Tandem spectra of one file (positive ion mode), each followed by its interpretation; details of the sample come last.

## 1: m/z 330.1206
strong (>30%): 330.118 [C15H16N5O4+ (precursor)] 132.044 [C8H6NO+ (C7H10N4O3 lost)]
medium (5-30%): 244.108 [C13H14N3O2+ (C2H2N2O2 lost)] 137.047 116.071 [C5H10NO2+] 105.057 [C7H7N+•] 86.096 84.081 [C5H10N+] 72.081 [C4H10N+] 70.065 [C4H8N+]
weak (<5%): 216.112 [C12H14N3O+ (C3H2N2O3 lost)] 183.113 155.117 120.044 [C7H6NO+] 104.049 83.060
What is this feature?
Ion C15H16N5O4+, likely [M+H]+ of C15H15N5O4; structure open. tR 199 s.

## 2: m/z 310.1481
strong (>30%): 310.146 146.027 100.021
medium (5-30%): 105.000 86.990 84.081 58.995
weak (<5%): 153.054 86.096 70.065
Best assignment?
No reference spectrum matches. Candidate ion formulas, none certain: C16H24NO3S+ 0.74. Top candidate: [M+H]+ of C16H23NO3S. Assuming C16H24NO3S+: fragments: 146.027 C5H8NO2S+, 105.000 C3H5O2S+, 100.021 C4H6NS+, 86.990 C3H3OS+, 84.081 C5H10N+, 70.065 C4H8N+, 58.995 C2H3S+. tR 202 s.

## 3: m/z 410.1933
strong (>30%): 265.118 [C13H17N2O4+ (C6H11NO3 lost)] 201.123 [C9H17N2O3+] 156.102 [C8H14NO2+] 146.060 [C9H8NO+] 136.076 [C8H10NO+] 130.065 [C9H8N+] 120.081 [C8H10N+] 102.055 [C4H8NO2+] 88.039 [C3H6NO2+] 84.081 [C5H10N+] 72.081 [C4H10N+] 70.065 [C4H8N+]
medium (5-30%): 410.188 [C19H28N3O7+ (precursor)] 293.112 [C14H17N2O5+ (C5H11NO2 lost)] 277.118 [C14H17N2O4+ (C5H11NO3 lost)] 249.123 [C13H17N2O3+ (C6H11NO4 lost)] 245.076 [C9H13N2O6+ (C10H15NO lost)] 229.118 [C10H17N2O4+ (C9H11NO3 lost)] 213.123 [C10H17N2O3+ (C9H11NO4 lost)] 206.082 [C11H12NO3+] 198.076 [C9H12NO4+] 166.086 [C9H12NO2+] 158.044 [C6H8NO4+] 142.086 [C7H12NO2+] 141.102 [C7H13N2O+] 130.086 [C6H12NO2+] 130.050 [C5H8NO3+] 119.049 [C8H7O+] 116.070 [C5H10NO2+] 110.071 [C5H8N3+] 91.054 [C7H7+] 86.096 [C5H12N+] 84.044 [C4H6NO+] 82.065 [C5H8N+] 70.029 [C3H4NO+] 60.045 [C2H6NO+]
What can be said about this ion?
Tentatively Glu-Val-Tyr, CC(C)C(NC(=O)C(N)CCC(=O)O)C(=O)NC(Cc1ccc(O)cc1)C(=O)O or a related isomer (C19H27N3O7, [M+H]+). tR 203 s.

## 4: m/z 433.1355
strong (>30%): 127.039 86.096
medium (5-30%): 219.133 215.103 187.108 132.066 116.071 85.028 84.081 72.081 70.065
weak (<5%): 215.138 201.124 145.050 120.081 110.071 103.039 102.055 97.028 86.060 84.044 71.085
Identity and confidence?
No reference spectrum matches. Candidate ion formulas, none certain: C19H21N4O8+ 0.50. Top candidate: [M+H]+ of C19H20N4O8. Assuming C19H21N4O8+: fragment formulas: 215.103 C9H15N2O4+, 187.108 C8H15N2O3+, 132.066 C5H10NO3+, 127.039 C6H7O3+, 116.071 C5H10NO2+, 102.055 C4H8NO2+, 86.096 C5H12N+, 86.060 C4H8NO+, 85.028 C4H5O2+, 84.081 C5H10N+, 72.081 C4H10N+, 70.065 C4H8N+. tR 203 s.

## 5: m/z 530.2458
strong (>30%): 86.096 [C5H12N+] 70.065 [C4H8N+]
medium (5-30%): 530.249 [C22H36N5O10+ (precursor)] 358.196 [C16H28N3O6+ (C6H8N2O4 lost)] 270.108 [C11H16N3O5+] 245.077 [C9H13N2O6+] 183.149 [C10H19N2O+] 173.092 [C7H13N2O3+] 116.071 [C5H10NO2+] 110.071 [C5H8N3+] 84.081 [C5H10N+] 84.044 [C4H6NO+] 72.081 [C4H10N+]
weak (<5%): 383.192 355.198 224.103 [C10H14N3O3+] 217.081 213.124 155.082 130.087 129.103 127.087 127.050 114.055 [C5H8NO2+] 102.055 [C4H8NO2+] 88.039 86.060 74.060 [C3H8NO+] 70.029 69.070 56.050
Which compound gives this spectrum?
Ion C22H36N5O10+, likely [M+H]+ of C22H35N5O10; structure open. tR 204 s.

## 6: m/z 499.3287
strong (>30%): 499.327 [C28H43N4O4+ (precursor)] 206.117 [C12H16NO2+] 112.112 [C7H14N+] 107.049 [C7H7O+] 84.081 [C5H10N+]
medium (5-30%): 277.190 [C16H25N2O2+] 205.133 [C12H17N2O+] 149.060 [C9H9O2+] 129.139 [C7H17N2+] 116.071 [C5H10NO2+] 86.096 [C5H12N+] 72.081 [C4H10N+] 70.065 [C4H8N+] 58.065 [C3H8N+]
weak (<5%): 351.275 220.133 [C13H18NO2+] 213.123 [C10H17N2O3+] 110.071 [C5H8N3+] 100.076 84.044
Which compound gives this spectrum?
Tentatively O=C(CCc1ccccc1O)NCCCNCCCCNCCCNC(=O)CCc1ccccc1O or a related isomer (C28H42N4O4, [M+H]+). Class: Phenols. tR 207 s.
Ranked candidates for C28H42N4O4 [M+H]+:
O=C(CCc1ccccc1O)NCCCNCCCCNCCCNC(=O)CCc1ccccc1O: 0.17
NCCCNCCCCN(CCCNC(=O)CCc1ccc(O)cc1)C(=O)CCc1ccc(O)cc1 (in silico): 0.07
O=C(CCc1ccc(O)cc1)NCCCNCCCCNCCCNC(=O)CCc1ccc(O)cc1: 0.04
other: 0.72

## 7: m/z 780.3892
strong (>30%): 780.389 [C34H54N9O12+ (precursor)] 437.213 110.071 [C5H8N3+] 74.060 [C3H8NO+] 72.081 [C4H10N+] 70.065 [C4H8N+]
medium (5-30%): 340.161 253.092 [C9H17O8+] 243.109 235.119 [C11H15N4O2+] 227.103 225.097 [C8H17O7+] 209.092 [C10H13N2O3+] 167.082 [C8H11N2O2+] 166.061 [C7H8N3O2+] 156.077 [C6H10N3O2+] 138.066 [C6H8N3O+] 126.055 [C6H8NO2+] 116.071 [C5H10NO2+] 98.060 [C5H8NO+] 86.096 [C5H12N+] 86.060 [C4H8NO+] 84.081 [C5H10N+] 84.044 [C4H6NO+] 56.050 [C3H6N+] 55.054 [C4H7+]
weak (<5%): 344.181 326.171 322.151 207.125 [C10H15N4O+] 181.097 [C9H13N2O2+] 173.128 [C8H17N2O2+] 167.118 [C9H15N2O+] 162.103 [C9H12N3+] 129.102 [C6H13N2O+] 83.060 [C4H7N2+]
What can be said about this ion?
Ion formula probably C34H54N9O12+. tR 208 s.
Ranked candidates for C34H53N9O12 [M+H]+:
CC(=O)NC(C(=O)NC(C(=O)NC(C(=O)N1CCCC1C(=O)N1CCCC1C(=O)NC(Cc1cnc[nH]1)C(=O)NC(CO)C(=O)O)C(C)C)C(C)O)C(C)O (in silico): 0.14
other: 0.86

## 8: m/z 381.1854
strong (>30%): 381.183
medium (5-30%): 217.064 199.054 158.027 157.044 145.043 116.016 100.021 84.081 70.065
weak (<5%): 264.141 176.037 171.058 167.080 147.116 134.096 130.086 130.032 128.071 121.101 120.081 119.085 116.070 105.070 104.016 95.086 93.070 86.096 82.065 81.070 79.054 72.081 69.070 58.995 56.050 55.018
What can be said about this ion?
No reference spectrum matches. Candidate ion formulas, none certain: C19H29N2O4S+ 0.12. Low-mass fragments fit 147.116 C11H15+, 134.096 C9H12N+, 130.086 C6H12NO2+, 128.071 C6H10NO2+, 121.101 C9H13+, 120.081 C8H10N+, 119.085 C9H11+, 116.070 C5H10NO2+, 105.070 C8H9+, 95.086 C7H11+, 93.070 C7H9+, 86.096 C5H12N+, 84.081 C5H10N+, 82.065 C5H8N+, 81.070 C6H9+, 79.054 C6H7+, 72.081 C4H10N+, 70.065 C4H8N+, 69.070 C5H9+, 56.050 C3H6N+, 55.018 C3H3O+. tR 209 s.

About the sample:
Source: Mus musculus
Acquired on: Q Exactive
Study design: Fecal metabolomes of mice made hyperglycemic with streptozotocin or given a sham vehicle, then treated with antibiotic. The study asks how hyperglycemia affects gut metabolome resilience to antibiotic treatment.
Strain: C57BL/6J
Material: feces
Method: Q Exactive
Project: Hyperglycemic Gut Antibiotic Resilience
Tags: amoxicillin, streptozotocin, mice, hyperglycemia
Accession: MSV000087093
